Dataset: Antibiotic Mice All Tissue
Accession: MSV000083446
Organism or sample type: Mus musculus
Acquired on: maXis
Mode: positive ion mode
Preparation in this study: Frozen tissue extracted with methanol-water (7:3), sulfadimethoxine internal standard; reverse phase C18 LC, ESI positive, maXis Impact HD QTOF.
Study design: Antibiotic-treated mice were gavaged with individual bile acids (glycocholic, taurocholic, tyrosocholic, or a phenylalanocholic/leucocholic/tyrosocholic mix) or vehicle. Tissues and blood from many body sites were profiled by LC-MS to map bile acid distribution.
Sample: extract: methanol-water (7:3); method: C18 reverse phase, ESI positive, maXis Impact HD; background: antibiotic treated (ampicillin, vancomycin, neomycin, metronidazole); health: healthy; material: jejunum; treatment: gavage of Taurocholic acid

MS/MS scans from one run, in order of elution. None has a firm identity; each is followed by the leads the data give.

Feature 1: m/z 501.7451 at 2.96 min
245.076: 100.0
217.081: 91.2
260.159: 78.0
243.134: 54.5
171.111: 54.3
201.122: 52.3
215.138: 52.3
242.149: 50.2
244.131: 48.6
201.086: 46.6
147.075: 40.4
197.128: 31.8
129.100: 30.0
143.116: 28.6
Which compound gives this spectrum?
By mass alone: 147.075 C5H11N2O3+.

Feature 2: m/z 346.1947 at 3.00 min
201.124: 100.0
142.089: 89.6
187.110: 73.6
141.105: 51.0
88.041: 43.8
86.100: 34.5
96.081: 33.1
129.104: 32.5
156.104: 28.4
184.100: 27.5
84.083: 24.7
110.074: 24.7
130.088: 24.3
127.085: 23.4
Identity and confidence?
Ion formula probably C15H28N3O6+. This scan alone may not settle the call.

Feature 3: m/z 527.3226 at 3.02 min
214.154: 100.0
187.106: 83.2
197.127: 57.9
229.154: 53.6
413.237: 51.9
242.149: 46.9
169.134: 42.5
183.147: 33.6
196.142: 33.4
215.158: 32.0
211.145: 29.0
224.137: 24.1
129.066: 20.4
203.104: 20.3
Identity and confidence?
No annotation.

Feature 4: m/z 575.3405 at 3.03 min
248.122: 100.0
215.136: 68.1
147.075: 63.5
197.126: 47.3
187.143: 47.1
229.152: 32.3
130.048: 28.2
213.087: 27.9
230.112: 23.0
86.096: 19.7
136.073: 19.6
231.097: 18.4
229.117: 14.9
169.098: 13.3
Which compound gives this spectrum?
Likely formula C25H46N6O9 ([M+H]+, ion C25H47N6O9+).
Peak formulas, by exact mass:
- 248.122: C9H18N3O5+
- 231.097: C9H15N2O5+
- 197.126: C8H15N5O+•
- 187.143: C9H19N2O2+
- 169.098: C8H13N2O2+
- 147.075: C5H11N2O3+
- 86.096: C5H12N+

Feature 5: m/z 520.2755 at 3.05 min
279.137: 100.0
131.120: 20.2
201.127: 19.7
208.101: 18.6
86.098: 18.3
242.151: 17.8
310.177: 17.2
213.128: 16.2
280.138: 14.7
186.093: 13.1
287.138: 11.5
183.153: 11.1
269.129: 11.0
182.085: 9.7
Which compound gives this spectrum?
No confident match or formula.

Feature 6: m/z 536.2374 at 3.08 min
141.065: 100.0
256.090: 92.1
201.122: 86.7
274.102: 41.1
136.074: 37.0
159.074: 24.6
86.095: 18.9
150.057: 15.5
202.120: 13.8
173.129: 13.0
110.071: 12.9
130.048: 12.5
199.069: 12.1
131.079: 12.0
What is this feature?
Ion formula probably C21H38N5O9S+. This spectrum alone may not be enough to confirm it.
Peak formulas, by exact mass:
- 173.129: C8H17N2O2+
- 150.057: C5H12NO2S+
- 141.065: C6H9N2O2+
- 110.071: C5H8N3+
- 86.095: C5H12N+

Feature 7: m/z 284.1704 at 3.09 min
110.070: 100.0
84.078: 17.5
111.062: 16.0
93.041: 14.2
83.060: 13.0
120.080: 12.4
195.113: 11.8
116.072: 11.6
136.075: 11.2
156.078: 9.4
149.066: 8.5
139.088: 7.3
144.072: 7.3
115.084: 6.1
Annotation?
By mass alone: 83.060 C4H7N2+.

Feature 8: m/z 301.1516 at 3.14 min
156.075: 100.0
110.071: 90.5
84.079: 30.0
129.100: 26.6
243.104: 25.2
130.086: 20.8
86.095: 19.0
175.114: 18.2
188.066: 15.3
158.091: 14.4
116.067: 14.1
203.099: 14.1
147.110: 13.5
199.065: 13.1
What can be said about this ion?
Likely formula C15H22N2O3 ([M+Na]+, ion C15H22N2NaO3+). Likely class: Carboxylic acids and derivatives. This ion alone may not settle the call.
Peak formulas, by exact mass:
- 130.086: C6H12NO2+
- 86.095: C5H12N+

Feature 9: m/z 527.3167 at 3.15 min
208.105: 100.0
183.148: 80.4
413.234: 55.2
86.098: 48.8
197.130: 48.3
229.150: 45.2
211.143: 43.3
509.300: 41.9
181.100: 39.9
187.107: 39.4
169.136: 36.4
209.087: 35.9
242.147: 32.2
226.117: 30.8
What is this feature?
Ion formula probably C24H43N6O7+. This spectrum alone may not be enough to confirm it.
Peak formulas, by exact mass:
- 211.143: C11H19N2O2+
- 209.087: C5H13N4O5+
- 187.107: C8H15N2O3+
- 183.148: C10H19N2O+
- 181.100: C14H13+

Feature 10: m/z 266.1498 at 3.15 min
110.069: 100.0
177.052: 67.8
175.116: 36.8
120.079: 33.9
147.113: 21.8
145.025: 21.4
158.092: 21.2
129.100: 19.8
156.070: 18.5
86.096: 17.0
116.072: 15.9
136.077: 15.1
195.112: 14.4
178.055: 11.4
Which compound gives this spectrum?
By mass alone: 86.096 C5H12N+. Possible markers: 86.096 (leucine or isoleucine immonium).

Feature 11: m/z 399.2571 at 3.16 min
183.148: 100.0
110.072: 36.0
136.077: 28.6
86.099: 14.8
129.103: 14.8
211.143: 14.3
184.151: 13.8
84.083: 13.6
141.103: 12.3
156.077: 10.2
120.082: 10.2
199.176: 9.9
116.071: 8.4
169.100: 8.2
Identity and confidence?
Ion formula probably C19H35N4O5+. This scan alone may not settle the call.
Peak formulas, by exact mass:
- 211.143: C11H19N2O2+
- 183.148: C10H19N2O+
- 169.100: C13H13+
- 156.077: C6H10N3O2+
- 141.103: C7H13N2O+
- 129.103: C6H13N2O+
- 116.071: C5H10NO2+

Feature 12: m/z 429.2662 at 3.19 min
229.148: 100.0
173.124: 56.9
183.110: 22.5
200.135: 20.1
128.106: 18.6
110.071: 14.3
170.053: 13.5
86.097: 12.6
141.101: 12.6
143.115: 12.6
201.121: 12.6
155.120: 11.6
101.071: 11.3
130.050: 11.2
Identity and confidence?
By mass alone: 130.050 C5H8NO3+, 101.071 C4H9N2O+, 86.097 C5H12N+.

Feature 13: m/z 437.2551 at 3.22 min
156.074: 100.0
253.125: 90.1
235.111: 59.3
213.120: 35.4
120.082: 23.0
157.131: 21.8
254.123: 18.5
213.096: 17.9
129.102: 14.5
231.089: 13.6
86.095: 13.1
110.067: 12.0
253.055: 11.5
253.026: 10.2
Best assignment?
By mass alone: 86.095 C5H12N+.

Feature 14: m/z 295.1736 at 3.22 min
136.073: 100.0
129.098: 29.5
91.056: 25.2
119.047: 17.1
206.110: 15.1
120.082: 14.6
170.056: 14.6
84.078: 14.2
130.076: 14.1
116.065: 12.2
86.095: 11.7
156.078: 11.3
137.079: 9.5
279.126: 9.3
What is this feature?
By mass alone: 86.095 C5H12N+.

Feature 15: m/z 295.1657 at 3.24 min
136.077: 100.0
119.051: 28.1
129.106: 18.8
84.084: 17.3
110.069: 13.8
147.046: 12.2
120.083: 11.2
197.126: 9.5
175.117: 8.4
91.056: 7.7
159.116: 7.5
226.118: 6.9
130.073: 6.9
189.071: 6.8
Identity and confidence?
Likely formula C15H22N2O4 ([M+H]+, ion C15H23N2O4+).

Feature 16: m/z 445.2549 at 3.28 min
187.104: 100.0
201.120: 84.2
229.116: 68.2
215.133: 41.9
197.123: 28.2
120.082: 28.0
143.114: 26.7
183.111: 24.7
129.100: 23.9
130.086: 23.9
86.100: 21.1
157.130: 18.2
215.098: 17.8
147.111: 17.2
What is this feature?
By mass alone: 147.111 C6H15N2O2+, 120.082 C8H10N+. Possible markers: 120.082 (phenylalanine immonium).

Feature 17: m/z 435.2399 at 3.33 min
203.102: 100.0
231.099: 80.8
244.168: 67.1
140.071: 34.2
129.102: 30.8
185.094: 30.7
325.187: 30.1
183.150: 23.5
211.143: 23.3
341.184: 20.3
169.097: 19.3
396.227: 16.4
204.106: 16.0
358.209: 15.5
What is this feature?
Likely magnesium adduct ion: MgC15H38N3O8Na+.

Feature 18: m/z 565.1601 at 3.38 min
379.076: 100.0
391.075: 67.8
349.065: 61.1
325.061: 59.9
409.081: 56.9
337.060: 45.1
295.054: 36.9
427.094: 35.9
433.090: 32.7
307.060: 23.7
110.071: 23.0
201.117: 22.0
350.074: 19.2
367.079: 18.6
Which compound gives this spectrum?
No annotation.

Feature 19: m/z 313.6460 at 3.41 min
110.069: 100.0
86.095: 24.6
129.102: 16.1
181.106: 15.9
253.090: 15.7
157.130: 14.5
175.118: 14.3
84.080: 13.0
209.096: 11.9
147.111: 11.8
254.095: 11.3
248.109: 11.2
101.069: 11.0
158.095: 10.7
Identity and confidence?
By mass alone: 86.095 C5H12N+, 84.080 C5H10N+. Possible markers: 86.095 (leucine or isoleucine immonium).

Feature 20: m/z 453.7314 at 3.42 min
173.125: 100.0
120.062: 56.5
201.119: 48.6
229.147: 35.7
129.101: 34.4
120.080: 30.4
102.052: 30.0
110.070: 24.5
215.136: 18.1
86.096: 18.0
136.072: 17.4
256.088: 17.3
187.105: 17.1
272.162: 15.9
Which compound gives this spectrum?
By mass alone: 86.096 C5H12N+. Possible markers: 86.096 (leucine or isoleucine immonium).

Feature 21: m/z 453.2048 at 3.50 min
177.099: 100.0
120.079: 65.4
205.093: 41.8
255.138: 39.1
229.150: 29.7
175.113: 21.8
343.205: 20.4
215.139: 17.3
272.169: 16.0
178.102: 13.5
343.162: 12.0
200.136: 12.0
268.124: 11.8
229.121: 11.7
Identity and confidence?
Unknown.

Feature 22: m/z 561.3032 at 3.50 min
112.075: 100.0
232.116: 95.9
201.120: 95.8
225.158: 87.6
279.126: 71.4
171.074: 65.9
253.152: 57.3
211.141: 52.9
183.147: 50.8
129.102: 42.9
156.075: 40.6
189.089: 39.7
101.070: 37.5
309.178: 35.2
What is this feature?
By mass alone: 101.070 C4H9N2O+.

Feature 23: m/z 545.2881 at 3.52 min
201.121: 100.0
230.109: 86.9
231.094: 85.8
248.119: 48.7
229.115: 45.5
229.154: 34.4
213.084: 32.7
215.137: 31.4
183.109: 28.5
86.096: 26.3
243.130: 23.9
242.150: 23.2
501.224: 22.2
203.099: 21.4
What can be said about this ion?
By mass alone: 86.096 C5H12N+. Possible markers: 86.096 (leucine or isoleucine immonium).

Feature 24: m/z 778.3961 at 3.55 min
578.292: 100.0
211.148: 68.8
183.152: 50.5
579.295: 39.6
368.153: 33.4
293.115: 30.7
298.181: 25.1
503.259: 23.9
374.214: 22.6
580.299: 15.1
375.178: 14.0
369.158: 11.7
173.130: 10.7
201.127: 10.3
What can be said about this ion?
Ion formula probably C36H56N7O12+.
Peak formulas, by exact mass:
- 211.148: C16H19+
- 201.127: C14H17O+
Structure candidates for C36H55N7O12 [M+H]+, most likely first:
- CCC(C)C(NC(=O)C1CCCN1C(=O)C(NC(=O)C(N)C(C)O)C(C)C)C(=O)NC(Cc1ccc(O)cc1)C(=O)NC(CCC(=O)O)C(=O)NCC(=O)O: 32%
- not listed: 68%

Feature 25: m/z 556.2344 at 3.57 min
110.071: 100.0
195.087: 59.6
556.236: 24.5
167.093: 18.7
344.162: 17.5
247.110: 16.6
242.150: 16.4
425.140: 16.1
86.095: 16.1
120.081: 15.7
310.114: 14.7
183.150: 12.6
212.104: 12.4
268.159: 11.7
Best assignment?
By mass alone: 120.081 C8H10N+. Possible markers: 120.081 (phenylalanine immonium).

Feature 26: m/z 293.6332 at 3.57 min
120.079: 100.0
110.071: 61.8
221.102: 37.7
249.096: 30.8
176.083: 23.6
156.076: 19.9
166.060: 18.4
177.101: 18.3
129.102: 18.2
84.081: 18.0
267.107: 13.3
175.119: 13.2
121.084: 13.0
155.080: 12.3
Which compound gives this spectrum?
By mass alone: 84.081 C5H10N+. Possible markers: 84.081 (lysine or pipecolate immonium).

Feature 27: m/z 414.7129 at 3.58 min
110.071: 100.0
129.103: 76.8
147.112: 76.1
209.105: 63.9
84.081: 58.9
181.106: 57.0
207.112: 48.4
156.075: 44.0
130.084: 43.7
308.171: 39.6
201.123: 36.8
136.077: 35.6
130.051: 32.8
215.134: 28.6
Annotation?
By mass alone: 129.103 C6H13N2O+, 84.081 C5H10N+. Possible markers: 84.081 (lysine or pipecolate immonium).

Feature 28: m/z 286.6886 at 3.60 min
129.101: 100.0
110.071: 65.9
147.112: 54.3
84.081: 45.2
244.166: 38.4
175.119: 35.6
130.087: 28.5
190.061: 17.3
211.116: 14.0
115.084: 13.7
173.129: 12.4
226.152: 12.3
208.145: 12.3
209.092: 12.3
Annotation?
By mass alone: 84.081 C5H10N+. Possible markers: 84.081 (lysine or pipecolate immonium).

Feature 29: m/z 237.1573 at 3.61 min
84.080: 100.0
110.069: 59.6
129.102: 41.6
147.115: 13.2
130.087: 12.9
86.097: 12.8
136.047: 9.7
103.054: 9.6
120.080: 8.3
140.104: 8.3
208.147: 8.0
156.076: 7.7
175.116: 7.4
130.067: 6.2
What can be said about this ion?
By mass alone: 130.087 C6H12NO2+, 120.080 C8H10N+, 86.097 C5H12N+, 84.080 C5H10N+. Possible markers: 84.080 (lysine or pipecolate immonium).
